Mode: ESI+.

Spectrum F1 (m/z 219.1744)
82.9451,13%
90.9766,3%
93.0699,1% C7H9+ (C8H14O lost)
95.0856,3% C7H11+ (C8H12O lost)
105.0700,2% C8H9+ (C7H14O lost)
107.0856,2% C8H11+ (C7H12O lost)
119.0854,2% C9H11+ (C6H12O lost)
121.1012,2% C9H13+ (C6H10O lost)
133.1015,2% C10H13+ (C5H10O lost)
135.1170,2% C10H15+ (C5H8O lost)
145.1014,2% C11H13+ (C4H10O lost)
147.1172,1% C11H15+ (C4H8O lost)
159.1169,3% C12H15+ (C3H8O lost)
161.1322,3% C12H17+ (C3H6O lost)
163.1118,3% C11H15O+ (C4H8 lost)
173.1321,1% C13H17+ (C2H6O lost)
175.1489,2% C13H19+ (C2H4O lost)
176.1194,1% C12H16O+•
177.1280,1% C12H17O+ (C3H6 lost)
201.1638,2% C15H21+ (H2O lost)
203.1433,11% C14H19O+ (CH4 lost)
219.1747,100% precursor
Call: Composition C15H23O+; not identified further. tR 10.6 min.
Chance of each structure for C15H24O2 [M+H-H2O]+: 3,5-Di-tert-butyl-4-hydroxybenzyl alcohol, CC(C)(C)c1cc(CO)cc(C(C)(C)C)c1O: 0.30 | something else: 0.70

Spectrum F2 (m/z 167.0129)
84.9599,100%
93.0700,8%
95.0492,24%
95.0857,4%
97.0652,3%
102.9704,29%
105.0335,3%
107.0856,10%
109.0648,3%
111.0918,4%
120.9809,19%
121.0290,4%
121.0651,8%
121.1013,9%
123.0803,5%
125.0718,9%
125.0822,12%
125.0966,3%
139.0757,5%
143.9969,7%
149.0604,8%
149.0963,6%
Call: Likely inorganic or metal-containing ion. A better scan would help confirm this. tR 15.0 min.

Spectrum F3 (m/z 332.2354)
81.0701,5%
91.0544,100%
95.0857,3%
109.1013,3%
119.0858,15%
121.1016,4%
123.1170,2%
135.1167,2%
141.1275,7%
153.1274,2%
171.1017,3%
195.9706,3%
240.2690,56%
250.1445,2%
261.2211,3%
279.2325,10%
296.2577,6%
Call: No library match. No confident formula. Fragments with one fitting formula: 141.1275 C9H17O+, 119.0858 C9H11+, 91.0544 C7H7+. tR 10.5 min.

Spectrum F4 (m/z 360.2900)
100.1122,29% C6H14N+ (*NC1CCCCC1)
107.0492,14% C7H7O+ hydroxybenzyl
149.0598,4%
163.1121,2%
166.0865,10% C9H12NO2+ (C14H26 lost)
248.1649,91% C15H22NO2+ (C8H16 lost)
304.2276,100% C19H30NO2+ (*c1cc(CCC(=O)NC2CCCCC2)cc(C(C)(C)C)c1O)
360.2910,19% precursor
Call: Likely CC(C)(C)c1cc(CCC(=O)NC2CCCCC2)cc(C(C)(C)C)c1O (C23H37NO2, [M+H]+). Likely class: Benzene and substituted derivatives. tR 10.6 min.
Chance of each structure for C23H37NO2 [M+H]+: CC(C)(C)c1cc(CCC(=O)NC2CCCCC2)cc(C(C)(C)C)c1O: 0.74 | something else: 0.26

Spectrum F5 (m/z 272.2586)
81.0704,16% C6H9+ (C10H25NO2 lost)
83.0857,7% C6H11+ (C10H23NO2 lost)
85.1016,17% C6H13+ (C10H21NO2 lost)
90.0553,12% C3H8NO2+ (C13H26 lost)
95.0857,28% C7H11+ (C9H23NO2 lost)
109.1017,13% C8H13+ (C8H21NO2 lost)
111.0438,7%
157.0808,7%
171.2010,6%
195.1384,11%
224.9190,7%
230.2487,12% C14H32NO+ (C2H2O lost)
240.2333,12% C15H30NO+ (CH4O lost)
244.2643,12% C15H34NO+ (CO lost)
254.2482,45% C16H32NO+ (H2O lost)
255.1192,9%
255.2318,67% C16H31O2+ (NH3 lost)
272.2588,100% precursor
Call: Tentatively the lipid NAE 14:0 (C16H33NO2, [M+H]+). tR 10.5 min.

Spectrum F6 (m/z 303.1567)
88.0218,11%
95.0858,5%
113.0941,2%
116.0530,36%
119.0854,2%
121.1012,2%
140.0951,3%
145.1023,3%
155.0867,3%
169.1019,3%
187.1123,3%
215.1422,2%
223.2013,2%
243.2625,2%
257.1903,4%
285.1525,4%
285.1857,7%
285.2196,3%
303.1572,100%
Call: Best ion formula, uncertain: C16H24NaO4+. A better scan would help confirm this. tR 9.9 min.

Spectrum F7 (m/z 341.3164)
81.0701,50% C6H9+
93.0698,17% C7H9+
95.0857,58% C7H11+
107.0857,20% C8H11+
109.1014,25% C8H13+
121.1014,28% C9H13+
135.1169,24% C10H15+
137.1326,16% C10H17+
147.1171,27% C11H15+ (C9H26N2O2 lost)
149.1331,19% C11H17+ (C9H24N2O2 lost)
161.1329,29% C12H17+ (C8H24N2O2 lost)
163.1484,25% C12H19+ (C8H22N2O2 lost)
177.1639,20% C13H21+ (C7H20N2O2 lost)
179.1436,18% C12H19O+ (C8H22N2O lost)
196.1699,66% C12H22NO+ (C8H19NO lost)
243.2112,70%
261.2219,100%
278.2486,83% C18H32NO+ (C2H9NO lost)
279.2322,49%
296.2591,77% C18H34NO2+ (C2H7N lost)
296.2952,30% C19H38NO+ (CH3NO lost)
300.1657,16%
Call: Best ion formula, uncertain: C20H41N2O2+. The call may need more than this one scan. tR 10.4 min.

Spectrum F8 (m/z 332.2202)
87.9773,5%
91.0541,11% C7H7+
93.0701,3% C7H9+
95.0855,3% C7H11+
105.0335,3% C7H5O+
106.0368,2%
119.0858,10% C9H11+
121.1011,2% C9H13+
126.0916,5% C7H12NO+
152.9650,3%
183.1185,2%
195.9712,13%
230.1523,30% C13H21NNaO+ (C5H10O2 lost)
240.2688,4%
287.0832,2%
291.1964,3% C18H27O3+ (H4NNa lost)
332.2211,100% precursor
Call: Likely formula C18H31NO3 ([M+Na]+, ion C18H31NNaO3+). Another ion of the same compound would help confirm this. tR 10.3 min.

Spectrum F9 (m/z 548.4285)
81.0704,2% C6H9+
95.0857,2% C7H11+
109.1015,2% C8H13+
119.0856,1% C9H11+
154.1229,8% C9H16NO+
210.1855,22% C13H24NO+
211.1887,11%
227.2121,3%
228.1960,14% C13H26NO2+
228.2166,1%
250.1784,4% C13H25NNaO2+
355.1693,1%
371.1633,2%
548.4290,100% precursor
Call: Tentatively the lipid Cer 31:2;O4 (C31H59NO5, [M+Na]+). tR 11.8 min.

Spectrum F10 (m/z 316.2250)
87.0440,1% C4H7O2+
88.0758,6% C4H10NO+
102.0916,2% C5H12NO+
105.0335,2% C7H5O+
106.0372,2%
106.0862,5% C4H12NO2+
149.0602,10% C9H9O2+ (C9H22NNa lost)
150.0637,12%
183.1012,1%
183.9057,1%
267.1968,2%
275.1292,1%
298.3112,4%
316.2254,100% precursor
Call: Best ion formula, uncertain: C18H31NNaO2+. Another ion of the same compound would help confirm this. tR 10.0 min.

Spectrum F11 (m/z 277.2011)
83.0857,7% C6H11+ (C8H18O5 lost)
87.0442,100% C4H7O2+ (C10H22O3 lost)
89.0596,6% C4H9O2+ (C10H20O3 lost)
97.1013,8% C7H13+ (C7H16O5 lost)
109.1012,6% C8H13+ (C6H16O5 lost)
111.0802,7% C7H11O+ (C7H18O4 lost)
115.1119,30% C7H15O+ (C7H14O4 lost)
117.0910,16% C6H13O2+ (C8H16O3 lost)
121.1013,5% C9H13+ (C5H16O5 lost)
135.1174,5% C10H15+ (C4H14O5 lost)
157.1010,6%
161.0966,9% C11H13O+ (C3H16O4 lost)
163.1487,8% C12H19+ (C2H10O5 lost)
173.1535,17% C10H21O2+ (C4H8O3 lost)
175.1124,7% C12H15O+ (C2H14O4 lost)
179.1070,17% C11H15O2+ (C3H14O3 lost)
189.1272,5% C13H17O+ (CH12O4 lost)
198.1852,6%
221.1178,11%
235.1696,98%
236.1590,44%
259.2064,7%
Call: Likely formula C14H28O5 ([M+H]+, ion C14H29O5+). A better scan would help confirm this. tR 9.8 min.

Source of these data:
Source given for the study: environmental samples
Instrument: Q Exactive
Preparation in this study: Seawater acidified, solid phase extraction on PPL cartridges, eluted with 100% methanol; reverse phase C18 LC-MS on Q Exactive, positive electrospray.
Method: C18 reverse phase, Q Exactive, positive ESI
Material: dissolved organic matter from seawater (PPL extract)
Extract: solid phase extraction (PPL), methanol
Title: Lab ETNP 2017 and 2018
